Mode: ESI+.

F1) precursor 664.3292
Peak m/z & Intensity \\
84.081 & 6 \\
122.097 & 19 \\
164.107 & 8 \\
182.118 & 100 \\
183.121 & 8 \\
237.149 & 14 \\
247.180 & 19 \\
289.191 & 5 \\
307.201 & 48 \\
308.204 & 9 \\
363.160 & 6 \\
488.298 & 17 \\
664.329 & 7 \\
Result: Tentatively CC(CCC(=O)NCC(=O)O)C1CCC2C3C(O)CC4CC(OC5OC(C(=O)O)C(O)C(O)C5O)CCC4(C)C3CC(O)C12C or a related isomer (C32H51NO12, [M+Na]+). Likely class: Steroids and steroid derivatives. Another ion of the same compound would help confirm this. Estimated probability 0.51. RT 3.5 min.
Peaks: 84.081 C5H10N+ | 122.097 C8H12N+ | 164.107 C10H14NO+ | 182.118 C10H16NO2+ | 237.149 C14H21O3+ | 363.160 C23H23O4+ | 488.298 C26H43NNaO6+ (C6H8O6 lost) | 664.329 precursor

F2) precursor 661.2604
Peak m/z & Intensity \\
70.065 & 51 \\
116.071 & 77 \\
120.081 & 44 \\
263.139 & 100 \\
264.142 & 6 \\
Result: Small ions: 120.081 C8H10N+, 116.071 C5H10NO2+, 70.065 C4H8N+. Possible markers: 120.081 (phenylalanine immonium), 70.065 (proline immonium). RT 2.0 min.

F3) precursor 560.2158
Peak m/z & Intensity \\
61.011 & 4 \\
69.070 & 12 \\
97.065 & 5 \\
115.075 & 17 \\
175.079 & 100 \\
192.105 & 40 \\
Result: Small ions: 69.070 C5H9+. Ranked ion formulas (unconfirmed): C25H38NO11S+ (91% of fragment height). RT 1.9 min.

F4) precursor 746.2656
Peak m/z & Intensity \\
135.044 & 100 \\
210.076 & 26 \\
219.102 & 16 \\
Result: Ranked ion formulas (unconfirmed): C36H44NO16+ (93% of fragment height). RT 2.1 min.

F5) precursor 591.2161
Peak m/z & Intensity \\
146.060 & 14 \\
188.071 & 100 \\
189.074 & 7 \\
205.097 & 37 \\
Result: Ion formula probably C28H35N2O12+. Estimated probability 0.54. RT 1.2 min.
Peaks: 146.060 C9H8NO+ | 188.071 C11H10NO2+ | 205.097 C11H13N2O2+

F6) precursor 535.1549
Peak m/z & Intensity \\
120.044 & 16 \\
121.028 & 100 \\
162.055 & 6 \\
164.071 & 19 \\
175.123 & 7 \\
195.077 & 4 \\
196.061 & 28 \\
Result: Ion formula probably C24H27N2O12+. Estimated probability 0.68. RT 0.8 min.
Peaks: 120.044 C7H6NO+ | 121.028 C7H5O2+ | 162.055 C9H8NO2+ | 164.071 C9H10NO2+ | 175.123 C11H15N2+ | 195.077 C9H11N2O3+ | 196.061 C9H10NO4+

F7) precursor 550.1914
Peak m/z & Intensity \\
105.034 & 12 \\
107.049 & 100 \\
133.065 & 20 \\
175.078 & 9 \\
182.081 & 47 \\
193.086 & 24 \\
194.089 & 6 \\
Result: Ion formula probably C26H32NO12+. Estimated probability 0.53. RT 1.8 min.
Peaks: 105.034 C7H5O+ | 107.049 C7H7O+ | 133.065 C9H9O+ | 182.081 C9H12NO3+ | 193.086 C11H13O3+

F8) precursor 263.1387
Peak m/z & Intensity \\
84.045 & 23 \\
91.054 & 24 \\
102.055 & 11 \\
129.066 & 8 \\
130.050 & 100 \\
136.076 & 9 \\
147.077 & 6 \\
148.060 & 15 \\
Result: Ion formula probably C14H19N2O3+. Estimated probability 0.61. RT 2.0 min.
Peaks: 84.045 C4H6NO+ (C10H13NO2 lost) | 91.054 C7H7+ (C7H12N2O3 lost) | 102.055 C4H8NO2+ (C10H11NO lost) | 129.066 C5H9N2O2+ (C9H10O lost) | 130.050 C5H8NO3+ (C9H11N lost) | 136.076 C8H10NO+ (C6H9NO2 lost) | 147.077 C5H11N2O3+ (C9H8 lost)
Possible structures for C14H18N2O3 [M+H]+ (probability): 10% 5-amino-5-oxo-2-(3-phenylprop-2-enylamino)pentanoic acid, NC(=O)CCC(NCC=Cc1ccccc1)C(=O)O | 90% not listed

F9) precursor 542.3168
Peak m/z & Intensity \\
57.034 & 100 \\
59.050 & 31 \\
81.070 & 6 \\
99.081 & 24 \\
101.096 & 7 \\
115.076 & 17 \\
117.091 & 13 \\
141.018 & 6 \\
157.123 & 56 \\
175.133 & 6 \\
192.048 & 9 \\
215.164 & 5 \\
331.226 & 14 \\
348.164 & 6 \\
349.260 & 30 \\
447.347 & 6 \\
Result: Ion formula probably C24H48NO12+. Another ion of the same compound would help confirm this. Estimated probability 0.71. RT 3.5 min.
Peaks: 57.034 C3H5O+ | 59.050 C3H7O+ | 81.070 C6H9+ | 99.081 C6H11O+ | 101.096 C6H13O+ | 115.076 C6H11O2+ | 117.091 C6H13O2+ | 141.018 C6H5O4+ | 157.123 C9H17O2+ | 175.133 C9H19O3+ | 215.164 C12H23O3+ | 331.226 C21H31O3+ | 349.260 C18H37O6+ (C6H11NO6 lost)

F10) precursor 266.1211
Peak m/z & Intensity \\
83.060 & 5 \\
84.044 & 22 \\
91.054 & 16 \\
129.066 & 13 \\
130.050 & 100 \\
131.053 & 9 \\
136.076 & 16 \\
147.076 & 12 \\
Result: Likely Phenylacetylglutamine, NC(=O)CCC(NC(=O)Cc1ccccc1)C(=O)O (C13H16N2O4, [M+H]+). Likely class: Carboxylic acids and derivatives. What was isolated is the M+1 isotope of that ion. Estimated probability 0.82. RT 1.5 min.

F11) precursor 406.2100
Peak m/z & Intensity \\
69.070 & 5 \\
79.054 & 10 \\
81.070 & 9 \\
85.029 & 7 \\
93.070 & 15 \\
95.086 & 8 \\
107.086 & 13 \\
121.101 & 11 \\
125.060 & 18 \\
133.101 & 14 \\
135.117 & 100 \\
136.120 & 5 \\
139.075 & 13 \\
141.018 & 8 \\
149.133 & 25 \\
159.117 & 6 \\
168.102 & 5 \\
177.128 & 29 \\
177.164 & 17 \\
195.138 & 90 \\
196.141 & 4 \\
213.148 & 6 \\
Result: Small ions: 159.117 C12H15+, 149.133 C11H17+, 135.117 C10H15+, 133.101 C10H13+, 121.101 C9H13+, 107.086 C8H11+, 95.086 C7H11+, 93.070 C7H9+, 85.029 C4H5O2+, 81.070 C6H9+, 79.054 C6H7+, 69.070 C5H9+. RT 2.9 min.

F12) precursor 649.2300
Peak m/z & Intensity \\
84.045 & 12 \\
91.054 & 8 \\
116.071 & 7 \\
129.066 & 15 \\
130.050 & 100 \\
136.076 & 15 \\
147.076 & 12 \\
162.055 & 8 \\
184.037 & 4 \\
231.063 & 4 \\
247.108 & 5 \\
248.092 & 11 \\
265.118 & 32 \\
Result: Small ions: 147.076 C5H11N2O3+, 130.050 C5H8NO3+, 129.066 C5H9N2O2+, 116.071 C5H10NO2+, 91.054 C7H7+, 84.045 C4H6NO+. RT 1.8 min.

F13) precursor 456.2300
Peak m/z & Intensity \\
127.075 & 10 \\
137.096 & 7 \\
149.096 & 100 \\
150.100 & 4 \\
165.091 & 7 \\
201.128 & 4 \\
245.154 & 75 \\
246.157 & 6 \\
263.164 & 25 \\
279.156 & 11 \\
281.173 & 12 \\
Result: Small ions: 149.096 C10H13O+, 137.096 C9H13O+. RT 3.3 min.

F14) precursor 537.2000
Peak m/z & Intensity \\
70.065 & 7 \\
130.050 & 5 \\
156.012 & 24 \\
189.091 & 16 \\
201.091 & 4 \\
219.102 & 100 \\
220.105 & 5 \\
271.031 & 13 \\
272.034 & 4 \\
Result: Small ions: 130.050 C5H8NO3+, 70.065 C4H8N+. RT 2.1 min.

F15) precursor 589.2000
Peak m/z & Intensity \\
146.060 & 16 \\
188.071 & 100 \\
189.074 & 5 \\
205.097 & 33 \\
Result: Ranked ion formulas (unconfirmed): C32H33N2O7S+ (100% of fragment height). RT 1.4 min.

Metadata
Sample origin: Homo sapiens
Acquired on: Q Exactive
Sample metadata: material: urine; extract: methanol; method: C18 positive ESI, Q Exactive; clinical group: healthy
Project: Amerindians UrbanizationGradient
